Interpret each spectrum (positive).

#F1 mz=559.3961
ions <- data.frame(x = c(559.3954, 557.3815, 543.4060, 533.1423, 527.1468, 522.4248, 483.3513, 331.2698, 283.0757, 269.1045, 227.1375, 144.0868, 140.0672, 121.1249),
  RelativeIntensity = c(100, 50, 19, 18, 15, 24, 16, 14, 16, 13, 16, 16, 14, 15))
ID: Not annotated. Retention time: 11.4 min.

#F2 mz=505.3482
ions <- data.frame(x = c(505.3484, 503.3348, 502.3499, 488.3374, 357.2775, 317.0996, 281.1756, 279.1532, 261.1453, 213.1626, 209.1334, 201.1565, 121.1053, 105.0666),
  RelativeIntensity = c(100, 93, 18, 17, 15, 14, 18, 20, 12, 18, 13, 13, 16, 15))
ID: Tentative formulas, best first: C25H49N2O8+, score 0.10. Retention time: 10.4 min.

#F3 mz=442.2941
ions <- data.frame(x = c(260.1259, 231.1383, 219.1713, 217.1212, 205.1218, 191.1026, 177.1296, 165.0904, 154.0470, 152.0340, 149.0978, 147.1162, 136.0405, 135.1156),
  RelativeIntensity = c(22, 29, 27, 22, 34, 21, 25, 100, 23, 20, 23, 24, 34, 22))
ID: Low-mass fragments fit 147.1162 C11H15+. Retention time: 12.0 min.

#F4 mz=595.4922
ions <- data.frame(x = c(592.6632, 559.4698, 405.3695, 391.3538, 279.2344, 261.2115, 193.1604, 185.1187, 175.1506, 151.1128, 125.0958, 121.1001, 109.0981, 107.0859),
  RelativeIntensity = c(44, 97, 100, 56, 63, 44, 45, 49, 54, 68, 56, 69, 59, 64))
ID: Mass differences fit 2 H2O to 559.4698. Fragments: 559.4698 C36H63O4+, 405.3695 C27H49O2+, 121.1001 C9H13+. The ion is C36H67O6+. Retention time: 13.6 min.

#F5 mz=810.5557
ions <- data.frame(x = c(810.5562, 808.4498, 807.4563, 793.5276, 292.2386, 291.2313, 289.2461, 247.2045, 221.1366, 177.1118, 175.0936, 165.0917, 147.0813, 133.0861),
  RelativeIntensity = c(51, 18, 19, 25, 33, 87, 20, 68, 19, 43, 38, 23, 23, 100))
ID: Mass differences fit NH3 to 793.5276. Assigned ions: 793.5276 C41H77O14+, 291.2313 C19H31O2+, 247.2045 C17H27O+, 177.1118 C8H17O4+, 147.0813 C10H11O+, 133.0861 C6H13O3+. Best ion formula, uncertain: C41H80NO14+. Retention time: 10.0 min.

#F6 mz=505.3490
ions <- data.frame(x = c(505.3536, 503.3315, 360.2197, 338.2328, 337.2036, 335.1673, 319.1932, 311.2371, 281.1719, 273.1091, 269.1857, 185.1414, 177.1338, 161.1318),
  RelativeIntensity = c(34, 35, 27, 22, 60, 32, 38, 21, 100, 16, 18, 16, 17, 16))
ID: Low-mass fragments fit 161.1318 C12H17+. Retention time: 11.0 min.

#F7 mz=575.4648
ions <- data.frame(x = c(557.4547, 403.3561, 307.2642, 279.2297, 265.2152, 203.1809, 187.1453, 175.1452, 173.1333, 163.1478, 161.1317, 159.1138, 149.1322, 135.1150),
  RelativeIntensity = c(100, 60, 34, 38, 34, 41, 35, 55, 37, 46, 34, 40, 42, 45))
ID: Mass differences fit H2O to 557.4547. Best ion formula, uncertain: C36H63O5+. Retention time: 13.4 min.

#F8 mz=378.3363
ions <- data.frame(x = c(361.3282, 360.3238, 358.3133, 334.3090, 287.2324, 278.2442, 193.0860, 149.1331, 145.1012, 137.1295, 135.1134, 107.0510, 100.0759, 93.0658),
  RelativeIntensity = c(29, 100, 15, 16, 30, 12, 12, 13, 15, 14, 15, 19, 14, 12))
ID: Mass differences fit H2O to 360.3238. Best ion formula, uncertain: C24H44NO2+. Retention time: 10.7 min.

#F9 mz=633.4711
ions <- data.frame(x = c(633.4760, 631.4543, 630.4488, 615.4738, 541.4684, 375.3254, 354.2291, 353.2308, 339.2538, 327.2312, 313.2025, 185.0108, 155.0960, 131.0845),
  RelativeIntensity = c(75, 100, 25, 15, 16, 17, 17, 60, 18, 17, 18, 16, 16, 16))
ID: Peaks explained: 353.2308 C20H33O5+, 339.2538 C20H35O4+, 313.2025 C17H29O5+. Best ion formula, uncertain: C38H65O7+. Retention time: 12.4 min.

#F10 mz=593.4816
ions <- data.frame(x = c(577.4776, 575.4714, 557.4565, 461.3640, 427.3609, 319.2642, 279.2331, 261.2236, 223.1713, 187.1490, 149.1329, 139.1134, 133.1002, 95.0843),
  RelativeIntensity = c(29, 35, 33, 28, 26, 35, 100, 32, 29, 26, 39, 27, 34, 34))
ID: Mass differences fit H2O to 575.4714, 2 H2O to 557.4565. Low-mass fragments fit 149.1329 C11H17+. Retention time: 12.8 min.

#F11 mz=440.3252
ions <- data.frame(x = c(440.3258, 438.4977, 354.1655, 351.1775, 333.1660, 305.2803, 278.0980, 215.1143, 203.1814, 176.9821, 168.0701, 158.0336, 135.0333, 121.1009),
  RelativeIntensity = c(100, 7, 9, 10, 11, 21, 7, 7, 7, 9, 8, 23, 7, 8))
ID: Low-mass fragments fit 121.1009 C9H13+. Retention time: 12.3 min.

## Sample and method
Organisms in the study include: Homo sapiens, Rattus norvegicus
Mass spectrometer: maXis
Preparation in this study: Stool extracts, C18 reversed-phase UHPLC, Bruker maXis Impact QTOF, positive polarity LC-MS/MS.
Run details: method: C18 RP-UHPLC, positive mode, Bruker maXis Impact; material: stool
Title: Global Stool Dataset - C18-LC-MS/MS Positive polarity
